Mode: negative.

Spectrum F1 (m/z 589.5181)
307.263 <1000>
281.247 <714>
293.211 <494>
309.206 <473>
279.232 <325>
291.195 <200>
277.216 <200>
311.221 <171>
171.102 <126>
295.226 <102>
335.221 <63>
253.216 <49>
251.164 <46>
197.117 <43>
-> Ion C38H69O4-, likely [M-H]- of C38H70O4; structure open. Likely class: Fatty Acyls. The spectrum may be mixed. tR 3.0 min. Collision energy 35.
Peak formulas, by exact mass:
- 335.221 = C20H31O4-
- 311.221 = C18H31O4-
- 309.206 = C18H29O4-
- 307.263 = C20H35O2-
- 295.226 = C18H31O3-
- 293.211 = C18H29O3-
- 291.195 = C18H27O3-
- 281.247 = C18H33O2-
- 279.232 = C18H31O2-
- 277.216 = C18H29O2-
- 253.216 = C16H29O2-
- 251.164 = C15H23O3-
- 197.117 = C11H17O3-
- 171.102 = C9H15O3-
Chance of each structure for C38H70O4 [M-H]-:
- 9-[(11Z,14Z)-icosa-11,14-dienoyl]oxyoctadecanoic acid, CCCCCC=CCC=CCCCCCCCCCC(=O)OC(CCCCCCCCC)CCCCCCCC(=O)O 6%
- 10-[(11Z,14Z)-icosa-11,14-dienoyl]oxyoctadecanoic acid, CCCCCC=CCC=CCCCCCCCCCC(=O)OC(CCCCCCCC)CCCCCCCCC(=O)O 4%
- 8-[(11Z,14Z)-icosa-11,14-dienoyl]oxyoctadecanoic acid, CCCCCC=CCC=CCCCCCCCCCC(=O)OC(CCCCCCCCCC)CCCCCCC(=O)O 4%
- 12-[(11Z,14Z)-icosa-11,14-dienoyl]oxyoctadecanoic acid, CCCCCC=CCC=CCCCCCCCCCC(=O)OC(CCCCCC)CCCCCCCCCCC(=O)O 4%
- 13-[(11Z,14Z)-icosa-11,14-dienoyl]oxyoctadecanoic acid, CCCCCC=CCC=CCCCCCCCCCC(=O)OC(CCCCC)CCCCCCCCCCCC(=O)O 3%
- something else 79%

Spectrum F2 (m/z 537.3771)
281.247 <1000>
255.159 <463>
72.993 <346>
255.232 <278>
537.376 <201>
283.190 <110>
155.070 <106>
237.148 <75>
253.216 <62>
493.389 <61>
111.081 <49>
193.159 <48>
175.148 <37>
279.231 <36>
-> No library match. Candidate ion formulas, none certain: C31H53O7- 0.75. The first would be C31H54O7 as [M-H]-. Assuming C31H53O7-: fragment formulas: 493.389 C30H53O5-, 283.190 C16H27O4-, 281.247 C18H33O2-, 255.232 C16H31O2-, 255.159 C14H23O4-, 253.216 C16H29O2-, 237.148 C14H21O3-, 193.159 C13H21O-, 155.070 C8H11O3-, 111.081 C7H11O-, 72.993 C2HO3-. The spectrum may be mixed. tR 3.0 min. Collision energy 35.

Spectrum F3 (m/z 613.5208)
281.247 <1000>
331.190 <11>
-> Best ion formula, uncertain: C40H69O4-. tR 3.0 min. Collision energy 35.
Peak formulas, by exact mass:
- 281.247 = C18H33O2-

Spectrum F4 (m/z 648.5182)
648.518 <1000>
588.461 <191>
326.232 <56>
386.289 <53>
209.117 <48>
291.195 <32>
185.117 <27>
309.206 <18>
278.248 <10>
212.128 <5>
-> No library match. Candidate ion formulas, none certain: C39H70NO6- 0.78. The first would be C39H71NO6 as [M-H]-. Assuming C39H70NO6-: peaks explained: 588.461 C36H62NO5-, 386.289 C21H40NO5-, 326.232 C18H32NO4-, 309.206 C18H29O4-, 291.195 C18H27O3-, 278.248 C18H32NO-, 209.117 C12H17O3-, 185.117 C10H17O3-. tR 3.0 min. Collision energy 35.

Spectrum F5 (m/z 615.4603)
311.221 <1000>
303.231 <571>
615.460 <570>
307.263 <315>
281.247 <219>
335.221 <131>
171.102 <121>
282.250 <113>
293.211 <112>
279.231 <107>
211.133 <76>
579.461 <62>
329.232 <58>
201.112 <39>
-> Best ion formula, uncertain: C38H63O6-. tR 3.0 min. Collision energy 35.
Peak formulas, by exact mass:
- 615.460 = precursor
- 335.221 = C20H31O4-
- 329.232 = C18H33O5-
- 311.221 = C18H31O4-
- 307.263 = C20H35O2-
- 303.231 = C20H31O2-
- 293.211 = C18H29O3-
- 281.247 = C18H33O2-
- 279.231 = C18H31O2-
- 211.133 = C12H19O3-
- 171.102 = C9H15O3-

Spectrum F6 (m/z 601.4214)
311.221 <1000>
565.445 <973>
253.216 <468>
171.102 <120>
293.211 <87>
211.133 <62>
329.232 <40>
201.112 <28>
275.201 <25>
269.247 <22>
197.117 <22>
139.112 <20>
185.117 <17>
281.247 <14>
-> Best ion formula, uncertain: C34H62ClO6-. tR 3.0 min. Collision energy 35.
Peak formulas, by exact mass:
- 565.445 = C34H61O6- (loss of HCl)
- 311.221 = C18H31O4-
- 293.211 = C18H29O3-
- 253.216 = C16H29O2-
- 211.133 = C12H19O3-
- 171.102 = C9H15O3-

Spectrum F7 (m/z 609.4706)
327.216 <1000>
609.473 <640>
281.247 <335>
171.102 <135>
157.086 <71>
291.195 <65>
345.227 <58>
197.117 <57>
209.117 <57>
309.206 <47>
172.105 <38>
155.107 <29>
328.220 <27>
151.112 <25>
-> Best ion formula, uncertain: C36H65O7-. tR 3.0 min. Collision energy 35.
Peak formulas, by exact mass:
- 609.473 = precursor
- 345.227 = C18H33O6-
- 327.216 = C18H31O5-
- 309.206 = C18H29O4-
- 291.195 = C18H27O3-
- 281.247 = C18H33O2-
- 209.117 = C12H17O3-
- 197.117 = C11H17O3-
- 171.102 = C9H15O3-
- 157.086 = C8H13O3-

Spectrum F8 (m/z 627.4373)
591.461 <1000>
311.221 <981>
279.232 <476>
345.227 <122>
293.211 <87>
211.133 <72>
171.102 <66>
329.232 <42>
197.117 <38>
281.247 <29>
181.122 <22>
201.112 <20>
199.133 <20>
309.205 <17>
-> Best ion formula, uncertain: C36H64ClO6-. This ion alone may not settle the call. tR 3.0 min. Collision energy 35.
Peak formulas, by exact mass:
- 591.461 = C36H63O6- (loss of HCl)
- 345.227 = C18H33O6-
- 329.232 = C18H33O5-
- 311.221 = C18H31O4-
- 293.211 = C18H29O3-
- 279.232 = C18H31O2-
- 211.133 = C12H19O3-
- 171.102 = C9H15O3-

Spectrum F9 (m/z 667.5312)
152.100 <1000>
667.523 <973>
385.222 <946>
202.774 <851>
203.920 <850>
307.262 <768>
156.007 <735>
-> Best ion formula, uncertain: C43H71O5-. Much of the strong signal is not assigned to this ion. tR 3.1 min. Collision energy 35.

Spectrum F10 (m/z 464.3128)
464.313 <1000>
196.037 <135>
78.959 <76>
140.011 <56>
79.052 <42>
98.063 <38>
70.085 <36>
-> Best ion formula, uncertain: C23H47NO6P-. tR 3.1 min. Collision energy 35.
Peak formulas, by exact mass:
- 464.313 = precursor
- 196.037 = C5H11NO5P-
- 140.011 = C2H7NO4P-
- 78.959 = O3P-

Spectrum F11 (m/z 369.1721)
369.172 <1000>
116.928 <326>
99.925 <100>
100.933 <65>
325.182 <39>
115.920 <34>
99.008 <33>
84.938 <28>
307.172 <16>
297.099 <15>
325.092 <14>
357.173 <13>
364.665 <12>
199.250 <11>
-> The ion is C22H25O5-. This scan alone may not settle the call. tR 3.1 min. Collision energy 35.

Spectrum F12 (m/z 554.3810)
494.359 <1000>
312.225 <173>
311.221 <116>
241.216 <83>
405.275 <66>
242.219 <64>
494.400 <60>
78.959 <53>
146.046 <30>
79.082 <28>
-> Tentatively the lipid LPC O-18:0 (C26H56NO6P, [M+HCOO]-). This scan alone may not settle the call. tR 3.1 min. Collision energy 35.
Peak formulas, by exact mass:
- 494.359 = C25H53NO6P- (loss of C2H4O2)
- 405.275 = C21H42O5P-
- 241.216 = C15H29O2-
- 78.959 = O3P-

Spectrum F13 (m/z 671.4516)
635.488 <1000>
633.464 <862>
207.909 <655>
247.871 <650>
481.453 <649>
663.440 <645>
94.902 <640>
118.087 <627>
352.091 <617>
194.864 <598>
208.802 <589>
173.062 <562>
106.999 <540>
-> The ion is C38H62F3O6-. This ion alone may not settle the call. Much of the strong signal is not assigned to this ion. tR 3.2 min. Collision energy 35.

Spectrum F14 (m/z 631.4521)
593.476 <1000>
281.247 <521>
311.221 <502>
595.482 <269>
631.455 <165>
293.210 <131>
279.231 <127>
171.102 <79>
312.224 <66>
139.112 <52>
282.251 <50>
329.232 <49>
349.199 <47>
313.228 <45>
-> Ion C36H64NaO7-, likely [M+Na-2H]- of C36H66O7; structure open. This ion alone may not settle the call. tR 3.2 min. Collision energy 35.
Peak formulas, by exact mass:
- 631.455 = precursor
- 171.102 = C9H15O3-
- 139.112 = C9H15O-

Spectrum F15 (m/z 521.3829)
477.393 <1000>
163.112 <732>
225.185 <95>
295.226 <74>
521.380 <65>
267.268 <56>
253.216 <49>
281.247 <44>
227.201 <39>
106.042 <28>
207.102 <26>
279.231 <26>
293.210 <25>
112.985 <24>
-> Best ion formula, uncertain: C31H53O6-. tR 3.3 min. Collision energy 35.
Peak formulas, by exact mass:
- 521.380 = precursor
- 477.393 = C30H53O4- (loss of CO2)
- 295.226 = C18H31O3-
- 281.247 = C18H33O2-
- 267.268 = C18H35O-
- 253.216 = C16H29O2-
- 225.185 = C14H25O2-
- 163.112 = C11H15O-

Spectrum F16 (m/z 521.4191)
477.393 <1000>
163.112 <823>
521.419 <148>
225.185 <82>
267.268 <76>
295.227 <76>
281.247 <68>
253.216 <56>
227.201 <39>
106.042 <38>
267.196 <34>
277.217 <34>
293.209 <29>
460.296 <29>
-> Ion C32H57O5-, likely [M-H]- of C32H58O5; structure open. Likely class: Fatty Acyls. This scan alone may not settle the call. The spectrum may be mixed. tR 3.3 min. Collision energy 35.
Peak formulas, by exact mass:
- 521.419 = precursor
- 477.393 = C30H53O4- (loss of C2H4O)
- 295.227 = C18H31O3-
- 281.247 = C18H33O2-
- 267.268 = C18H35O-
- 253.216 = C16H29O2-
- 225.185 = C14H25O2-
- 163.112 = C11H15O-

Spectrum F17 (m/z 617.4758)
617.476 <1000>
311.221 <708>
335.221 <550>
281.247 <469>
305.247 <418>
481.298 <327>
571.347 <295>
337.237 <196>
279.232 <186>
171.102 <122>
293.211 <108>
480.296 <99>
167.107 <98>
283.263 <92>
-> Tentatively the lipid FA 36:5;O2 (C36H62O4, [M+CH3COO]-). This ion alone may not settle the call. tR 3.3 min. Collision energy 35.
Peak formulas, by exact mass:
- 617.476 = precursor
- 337.237 = C20H33O4-
- 335.221 = C20H31O4-
- 311.221 = C18H31O4-
- 305.247 = C20H33O2-
- 293.211 = C18H29O3-
- 283.263 = C18H35O2-
- 281.247 = C18H33O2-
- 279.232 = C18H31O2-
- 171.102 = C9H15O3-
- 167.107 = C10H15O2-

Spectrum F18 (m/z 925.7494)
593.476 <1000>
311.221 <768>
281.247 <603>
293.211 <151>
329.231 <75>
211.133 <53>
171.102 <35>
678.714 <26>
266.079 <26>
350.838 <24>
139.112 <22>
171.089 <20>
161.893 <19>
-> Best ion formula, uncertain: C58H101O8-. tR 3.3 min. Collision energy 35.
Peak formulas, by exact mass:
- 593.476 = C36H65O6-
- 329.231 = C18H33O5-
- 311.221 = C18H31O4-
- 293.211 = C18H29O3-
- 281.247 = C18H33O2-
- 211.133 = C12H19O3-

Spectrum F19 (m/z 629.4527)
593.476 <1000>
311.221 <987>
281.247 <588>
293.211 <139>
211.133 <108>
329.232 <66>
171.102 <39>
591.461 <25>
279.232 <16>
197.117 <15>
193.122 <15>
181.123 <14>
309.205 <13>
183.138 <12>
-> Best ion formula, uncertain: C36H66ClO6-. tR 3.3 min. Collision energy 35.
Peak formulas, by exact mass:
- 593.476 = C36H65O6- (loss of HCl)
- 329.232 = C18H33O5-
- 311.221 = C18H31O4-
- 293.211 = C18H29O3-
- 281.247 = C18H33O2-
- 211.133 = C12H19O3-

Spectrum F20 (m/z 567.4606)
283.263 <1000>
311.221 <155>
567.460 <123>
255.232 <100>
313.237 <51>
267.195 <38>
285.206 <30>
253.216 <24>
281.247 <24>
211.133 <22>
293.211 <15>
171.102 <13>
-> Ion C34H63O6-, likely [M-H]- of C34H64O6; structure open. tR 3.4 min. Collision energy 35.
Peak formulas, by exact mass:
- 567.460 = precursor
- 313.237 = C18H33O4-
- 311.221 = C18H31O4-
- 283.263 = C18H35O2-
- 255.232 = C16H31O2-
Chance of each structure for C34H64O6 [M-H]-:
- Takinolide dimer, CCCCCCCCCCCC1(CO)CCCC(=O)OC(CO)(CCCCCCCCCCC)CCCC(=O)O1 11%
- something else 89%

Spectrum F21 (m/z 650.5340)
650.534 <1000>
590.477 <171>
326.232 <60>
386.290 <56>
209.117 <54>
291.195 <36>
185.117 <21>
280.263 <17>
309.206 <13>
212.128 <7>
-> Best ion formula, uncertain: C39H72NO6-. tR 3.4 min. Collision energy 35.
Peak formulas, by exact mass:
- 650.534 = precursor
- 590.477 = C36H64NO5- (loss of C3H8O)
- 386.290 = C21H40NO5-
- 326.232 = C18H32NO4-
- 309.206 = C18H29O4-
- 291.195 = C18H27O3-
- 280.263 = C18H34NO-
- 209.117 = C12H17O3-
- 185.117 = C10H17O3-

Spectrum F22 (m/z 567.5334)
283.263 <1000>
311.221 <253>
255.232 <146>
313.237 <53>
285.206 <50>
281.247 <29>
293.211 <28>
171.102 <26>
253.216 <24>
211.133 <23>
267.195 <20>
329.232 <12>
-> Best ion formula, uncertain: C36H71O4-. The spectrum may be mixed. tR 3.4 min. Collision energy 35.
Peak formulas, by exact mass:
- 313.237 = C18H33O4-
- 285.206 = C16H29O4-
- 283.263 = C18H35O2-
- 255.232 = C16H31O2-

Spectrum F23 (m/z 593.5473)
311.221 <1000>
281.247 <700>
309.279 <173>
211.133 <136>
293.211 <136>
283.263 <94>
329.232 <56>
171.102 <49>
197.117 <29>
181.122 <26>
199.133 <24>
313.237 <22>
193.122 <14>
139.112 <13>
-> Ion C38H73O4-, likely [M-H]- of C38H74O4; structure open. Likely class: Fatty Acyls. This scan alone may not settle the call. The spectrum may be mixed. tR 3.4 min. Collision energy 35.
Peak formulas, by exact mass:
- 311.221 = C18H31O4-
- 309.279 = C20H37O2-
- 293.211 = C18H29O3-
- 283.263 = C18H35O2-
- 281.247 = C18H33O2-
- 211.133 = C12H19O3-
- 171.102 = C9H15O3-
Chance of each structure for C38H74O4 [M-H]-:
- 15-octadecanoyloxyicosanoic acid, CCCCCCCCCCCCCCCCCC(=O)OC(CCCCC)CCCCCCCCCCCCCC(=O)O 7%
- 13-octadecanoyloxyicosanoic acid, CCCCCCCCCCCCCCCCCC(=O)OC(CCCCCCC)CCCCCCCCCCCC(=O)O 5%
- 14-octadecanoyloxyicosanoic acid, CCCCCCCCCCCCCCCCCC(=O)OC(CCCCCC)CCCCCCCCCCCCC(=O)O 5%
- 9-octadecanoyloxyicosanoic acid, CCCCCCCCCCCCCCCCCC(=O)OC(CCCCCCCCCCC)CCCCCCCC(=O)O 4%
- 7-octadecanoyloxyicosanoic acid, CCCCCCCCCCCCCCCCCC(=O)OC(CCCCCCCCCCCCC)CCCCCC(=O)O 4%
- something else 75%

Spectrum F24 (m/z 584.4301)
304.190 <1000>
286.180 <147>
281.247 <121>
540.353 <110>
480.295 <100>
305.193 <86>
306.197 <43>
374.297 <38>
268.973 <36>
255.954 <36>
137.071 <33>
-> Best ion formula, uncertain: C36H58NO5-. tR 3.4 min. Collision energy 35.
Peak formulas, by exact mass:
- 304.190 = C18H26NO3-
- 286.180 = C18H24NO2-
- 281.247 = C18H33O2-
Chance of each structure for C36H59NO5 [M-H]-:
- CCC=CCC=CC(C=CCCCCCC(=O)NCC(=O)O)OC(=O)CCCCCCCC=CCC=CCCCCC 13%
- something else 87%

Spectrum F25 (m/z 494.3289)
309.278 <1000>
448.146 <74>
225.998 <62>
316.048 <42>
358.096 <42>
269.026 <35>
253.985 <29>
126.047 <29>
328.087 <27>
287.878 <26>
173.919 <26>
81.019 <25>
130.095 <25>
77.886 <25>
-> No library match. Candidate ion formulas, none certain: C28H48NO4S- 0.21; C24H49NO7P- 0.19. The spectrum may be mixed. tR 3.4 min. Collision energy 35.

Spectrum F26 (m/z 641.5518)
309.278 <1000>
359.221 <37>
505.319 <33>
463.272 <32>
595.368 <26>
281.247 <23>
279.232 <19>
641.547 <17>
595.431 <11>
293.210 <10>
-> Tentatively 7-[(Z)-icos-11-enoyl]oxyicosanoic acid, CCCCCCCCC=CCCCCCCCCCC(=O)OC(CCCCCCCCCCCCC)CCCCCC(=O)O or a related isomer (C40H76O4, [M+Na-2H]-). Likely class: Fatty Acyls. This ion alone may not settle the call. tR 3.5 min. Collision energy 35.

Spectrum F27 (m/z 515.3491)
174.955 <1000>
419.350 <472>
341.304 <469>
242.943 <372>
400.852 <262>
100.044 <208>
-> Best ion formula, uncertain: C29H52ClO5-. This ion alone may not settle the call. Much of the strong signal is not assigned to this ion. tR 3.5 min. Collision energy 35.

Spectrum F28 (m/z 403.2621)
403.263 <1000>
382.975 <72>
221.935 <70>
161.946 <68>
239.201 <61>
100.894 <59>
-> The ion is C28H35O2-. This scan alone may not settle the call. The spectrum may be mixed. tR 3.5 min. Collision energy 35.

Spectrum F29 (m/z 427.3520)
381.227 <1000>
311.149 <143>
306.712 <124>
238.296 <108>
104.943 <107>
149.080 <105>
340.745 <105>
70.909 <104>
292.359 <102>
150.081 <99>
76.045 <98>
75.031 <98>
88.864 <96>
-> Best ion formula, uncertain: C24H47N2O4-. This scan alone may not settle the call. Much of the strong signal is not assigned to this ion. tR 3.5 min. Collision energy 35.

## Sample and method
Organism or sample type: Homo sapiens
Acquired on: Obitrap ID-X Tribrid
Study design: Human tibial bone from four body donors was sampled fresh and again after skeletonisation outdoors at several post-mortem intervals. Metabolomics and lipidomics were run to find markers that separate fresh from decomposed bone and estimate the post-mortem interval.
Time: 872 days post-mortem
Material: tibial bone
Clinical group: deceased body donor
Decomposition stage: Skeletonised
Method: HILIC, negative ESI, metabolomics
Data set: The “ForensOMICS” approach to forensic post-mortem interval estimation: combining metabolomics, lipidomics and proteomics for the analysis human skeletal remains
